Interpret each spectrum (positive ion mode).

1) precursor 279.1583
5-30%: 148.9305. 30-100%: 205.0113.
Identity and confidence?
Best ion formula, uncertain: C16H23O4+. Some main peaks are unassigned, so the spectrum may be mixed. RT = 26.1 min

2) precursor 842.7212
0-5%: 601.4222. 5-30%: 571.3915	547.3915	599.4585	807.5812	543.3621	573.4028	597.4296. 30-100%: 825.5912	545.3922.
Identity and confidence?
The ion is C53H96NO6+. This scan alone may not settle the call. Some main peaks are unassigned, so the spectrum may be mixed. RT = 26.2 min

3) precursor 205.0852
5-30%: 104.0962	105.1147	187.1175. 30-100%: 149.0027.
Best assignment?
Best ion formula, uncertain: C12H13O3+. Some main peaks are unassigned, so the spectrum may be mixed. RT = 26.2 min

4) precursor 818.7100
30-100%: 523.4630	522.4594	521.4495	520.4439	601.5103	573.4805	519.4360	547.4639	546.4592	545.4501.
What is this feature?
Best ion formula, uncertain: C51H94NO6+. What was isolated is the M+2 isotope of that ion. RT = 26.2 min

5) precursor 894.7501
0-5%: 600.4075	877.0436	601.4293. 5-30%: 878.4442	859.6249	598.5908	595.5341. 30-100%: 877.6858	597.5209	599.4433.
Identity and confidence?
The ion is C57H100NO6+. This scan alone may not settle the call. Some main peaks are unassigned, so the spectrum may be mixed. RT = 26.3 min

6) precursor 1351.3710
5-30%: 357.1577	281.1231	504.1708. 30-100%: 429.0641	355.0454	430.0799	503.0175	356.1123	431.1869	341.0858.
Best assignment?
Likely siloxane background ion. This scan alone may not settle the call. RT = 26.3 min

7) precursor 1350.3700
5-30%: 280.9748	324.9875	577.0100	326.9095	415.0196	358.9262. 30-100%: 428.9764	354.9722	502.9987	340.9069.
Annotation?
Likely siloxane background ion. This scan alone may not settle the call. RT = 26.3 min

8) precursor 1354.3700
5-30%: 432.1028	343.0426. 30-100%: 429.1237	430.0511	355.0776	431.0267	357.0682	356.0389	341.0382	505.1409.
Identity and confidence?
Likely siloxane background ion. This scan alone may not settle the call. RT = 26.4 min

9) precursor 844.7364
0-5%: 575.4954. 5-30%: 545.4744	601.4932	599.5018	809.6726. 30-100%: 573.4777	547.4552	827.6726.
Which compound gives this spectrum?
The ion is C53H98NO6+. RT = 26.6 min

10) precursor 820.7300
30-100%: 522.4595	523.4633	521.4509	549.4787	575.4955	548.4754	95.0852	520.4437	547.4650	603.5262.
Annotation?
Fragments with one fitting formula: 95.0852 C7H11+. RT = 26.6 min

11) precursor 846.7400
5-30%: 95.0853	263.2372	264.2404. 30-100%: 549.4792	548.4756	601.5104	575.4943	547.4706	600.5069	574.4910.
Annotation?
Best ion formula, uncertain: C53H98NO6+. What was isolated is the M+2 isotope of that ion. RT = 26.7 min

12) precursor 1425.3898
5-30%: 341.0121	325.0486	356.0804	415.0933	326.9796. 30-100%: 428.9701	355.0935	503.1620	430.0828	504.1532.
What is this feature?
Likely siloxane background ion. This scan alone may not settle the call. RT = 26.7 min

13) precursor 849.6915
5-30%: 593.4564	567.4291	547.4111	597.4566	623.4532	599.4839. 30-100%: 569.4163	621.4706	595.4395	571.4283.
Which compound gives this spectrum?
The ion is C53H94NaO6+. This scan alone may not settle the call. RT = 26.7 min

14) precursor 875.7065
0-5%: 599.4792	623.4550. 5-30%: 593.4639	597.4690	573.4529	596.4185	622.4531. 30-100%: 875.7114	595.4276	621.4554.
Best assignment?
The ion is C55H96NaO6+. This scan alone may not settle the call. RT = 26.7 min

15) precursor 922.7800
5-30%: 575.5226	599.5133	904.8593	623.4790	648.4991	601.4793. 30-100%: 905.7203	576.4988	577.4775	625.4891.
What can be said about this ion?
Best ion formula, uncertain: C59H104NO6+. This scan alone may not settle the call. Some main peaks are unassigned, so the spectrum may be mixed. RT = 26.9 min

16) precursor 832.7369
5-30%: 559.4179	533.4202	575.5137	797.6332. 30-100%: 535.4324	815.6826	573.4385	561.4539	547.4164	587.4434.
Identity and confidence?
The ion is C52H98NO6+. This scan alone may not settle the call. Some main peaks are unassigned, so the spectrum may be mixed. RT = 26.9 min

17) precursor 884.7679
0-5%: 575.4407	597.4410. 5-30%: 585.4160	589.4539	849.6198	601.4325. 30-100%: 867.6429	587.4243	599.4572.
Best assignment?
Best ion formula, uncertain: C56H102NO6+. This scan alone may not settle the call. Some main peaks are unassigned, so the spectrum may be mixed. RT = 27.0 min

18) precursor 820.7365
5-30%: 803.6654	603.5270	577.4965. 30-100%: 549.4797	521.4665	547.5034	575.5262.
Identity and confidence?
The ion is C51H98NO6+. RT = 27.1 min

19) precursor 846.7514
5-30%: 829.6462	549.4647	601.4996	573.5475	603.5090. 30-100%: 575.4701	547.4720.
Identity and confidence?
Best ion formula, uncertain: C53H100NO6+. RT = 27.1 min

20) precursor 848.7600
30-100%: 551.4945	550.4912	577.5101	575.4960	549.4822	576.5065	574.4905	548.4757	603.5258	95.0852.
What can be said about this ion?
The ion is C53H100NO6+. What was isolated is the M+2 isotope of that ion. RT = 27.1 min

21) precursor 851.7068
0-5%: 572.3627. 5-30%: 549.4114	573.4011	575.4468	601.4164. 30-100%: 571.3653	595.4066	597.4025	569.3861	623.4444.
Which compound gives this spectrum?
The ion is C53H96NaO6+. This scan alone may not settle the call. Some main peaks are unassigned, so the spectrum may be mixed. RT = 27.1 min

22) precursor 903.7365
0-5%: 603.5073	886.7426. 5-30%: 601.4977	885.7450	625.5107	622.6360	624.4385	599.5031 [C39H67O4+]. 30-100%: 623.4656	621.4844 [C39H66NaO4+].
What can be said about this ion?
C57H100NaO6+; most likely C57H100O6 as [M+Na]+. No structure assigned. This scan alone may not settle the call. RT = 27.2 min

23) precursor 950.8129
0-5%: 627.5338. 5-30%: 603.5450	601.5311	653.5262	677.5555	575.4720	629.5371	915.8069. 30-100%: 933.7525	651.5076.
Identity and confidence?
Best ion formula, uncertain: C61H108NO6+. Some main peaks are unassigned, so the spectrum may be mixed. RT = 27.5 min

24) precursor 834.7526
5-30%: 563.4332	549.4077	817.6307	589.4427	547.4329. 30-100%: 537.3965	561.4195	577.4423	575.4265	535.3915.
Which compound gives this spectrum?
Best ion formula, uncertain: C52H100NO6+. Some main peaks are unassigned, so the spectrum may be mixed. RT = 27.5 min

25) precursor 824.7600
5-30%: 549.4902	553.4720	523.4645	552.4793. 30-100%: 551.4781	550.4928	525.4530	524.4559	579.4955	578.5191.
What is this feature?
Best ion formula, uncertain: C51H100NO6+. What was isolated is the M+2 isotope of that ion. RT = 27.6 min

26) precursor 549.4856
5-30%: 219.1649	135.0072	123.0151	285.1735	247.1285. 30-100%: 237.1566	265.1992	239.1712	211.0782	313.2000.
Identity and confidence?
The ion is C35H65O4+. This scan alone may not settle the call. Some main peaks are unassigned, so the spectrum may be mixed. RT = 27.6 min

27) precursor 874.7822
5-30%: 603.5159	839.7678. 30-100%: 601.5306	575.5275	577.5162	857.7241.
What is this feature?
Best ion formula, uncertain: C55H104NO6+. RT = 27.6 min

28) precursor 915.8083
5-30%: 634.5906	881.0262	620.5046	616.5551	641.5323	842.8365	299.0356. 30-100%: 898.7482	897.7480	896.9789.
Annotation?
Best ion formula, uncertain: C57H107N2O6+. Another ion of the same compound would help confirm this. Some main peaks are unassigned, so the spectrum may be mixed. RT = 27.7 min

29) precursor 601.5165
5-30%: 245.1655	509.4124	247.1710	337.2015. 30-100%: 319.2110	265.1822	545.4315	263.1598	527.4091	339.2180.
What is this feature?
Best ion formula, uncertain: C39H69O4+. This scan alone may not settle the call. Some main peaks are unassigned, so the spectrum may be mixed. RT = 27.7 min

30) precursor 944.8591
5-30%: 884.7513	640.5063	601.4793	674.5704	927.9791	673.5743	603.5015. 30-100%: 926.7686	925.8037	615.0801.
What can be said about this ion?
Best ion formula, uncertain: C60H114NO6+. This scan alone may not settle the call. Some main peaks are unassigned, so the spectrum may be mixed. RT = 27.7 min

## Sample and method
Acquired on: LTQ Velos ETD
Preparation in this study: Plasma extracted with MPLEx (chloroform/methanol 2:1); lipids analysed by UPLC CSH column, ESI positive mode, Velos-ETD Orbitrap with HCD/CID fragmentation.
Method: LC-MS/MS lipidomics, positive mode
Run type: pooled QC
Study: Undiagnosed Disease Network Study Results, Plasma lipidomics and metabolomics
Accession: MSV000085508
